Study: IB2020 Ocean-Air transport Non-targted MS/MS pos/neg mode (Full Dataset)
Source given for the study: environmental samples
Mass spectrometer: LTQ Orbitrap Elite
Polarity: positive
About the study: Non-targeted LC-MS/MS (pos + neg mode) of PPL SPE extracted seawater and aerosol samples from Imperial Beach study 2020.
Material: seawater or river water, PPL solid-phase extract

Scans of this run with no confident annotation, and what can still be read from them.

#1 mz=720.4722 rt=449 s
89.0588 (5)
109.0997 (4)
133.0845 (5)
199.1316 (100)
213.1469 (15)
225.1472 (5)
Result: Tentative composition C33H70NO15+.
Fragment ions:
  225.1472: C13H21O3+
  213.1469: C12H21O3+
  199.1316: C11H19O3+
  133.0845: C6H13O3+
  89.0588: C4H9O2+

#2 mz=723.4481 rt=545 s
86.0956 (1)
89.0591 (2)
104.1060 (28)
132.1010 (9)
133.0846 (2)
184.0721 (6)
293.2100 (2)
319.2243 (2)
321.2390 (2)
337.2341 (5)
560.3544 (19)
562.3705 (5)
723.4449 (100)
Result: Small ions: 133.0846 C6H13O3+, 132.1010 C6H14NO2+, 104.1060 C5H14NO+, 89.0591 C4H9O2+.

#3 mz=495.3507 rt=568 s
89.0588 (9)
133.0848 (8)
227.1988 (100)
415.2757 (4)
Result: Tentative composition C25H51O9+.
Fragment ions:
  227.1988: C14H27O2+
  133.0848: C6H13O3+
  89.0588: C4H9O2+

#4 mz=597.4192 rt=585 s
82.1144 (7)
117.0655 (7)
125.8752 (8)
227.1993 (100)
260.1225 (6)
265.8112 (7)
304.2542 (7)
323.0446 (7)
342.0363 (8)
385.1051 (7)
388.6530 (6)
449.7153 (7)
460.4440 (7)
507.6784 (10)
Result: Ion C30H61O11+, likely [M+H]+ of C30H60O11; structure open.
Chance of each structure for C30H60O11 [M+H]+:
  CCCCCCCCCCCC(=O)OCCOCCOCCOCCOCCOCCOCCOCCOCCO (0.46)
  other (0.54)
Fragment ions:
  227.1993: C14H27O2+

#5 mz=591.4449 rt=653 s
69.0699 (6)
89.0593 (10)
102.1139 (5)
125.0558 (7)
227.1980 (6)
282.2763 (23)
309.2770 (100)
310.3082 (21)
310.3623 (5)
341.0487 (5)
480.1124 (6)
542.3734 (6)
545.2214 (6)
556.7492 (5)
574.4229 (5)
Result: Tentative composition C32H63O9+. Another ion of the same compound would help confirm this.
Fragment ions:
  309.2770: C20H37O2+
  227.1980: C14H27O2+
  69.0699: C5H9+

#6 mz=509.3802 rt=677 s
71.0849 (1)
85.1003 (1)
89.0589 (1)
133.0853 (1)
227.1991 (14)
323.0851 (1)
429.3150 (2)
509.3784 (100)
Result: Small ions: 85.1003 C6H13+, 71.0849 C5H11+. Candidate ion formulas, none certain: C30H53O6+ 0.39.

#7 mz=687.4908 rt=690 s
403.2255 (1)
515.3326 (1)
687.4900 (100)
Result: Tentative composition C36H70NaO10+. What was isolated is the M+2 isotope of that ion.

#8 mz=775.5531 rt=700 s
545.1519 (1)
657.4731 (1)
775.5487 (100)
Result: Ion C40H80NaO12+, likely [M+Na]+ of C40H80O12; structure open. Another ion of the same compound would help confirm this.
Fragment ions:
  775.5487: C40H80NaO12+ precursor
  657.4731: C33H69O12+
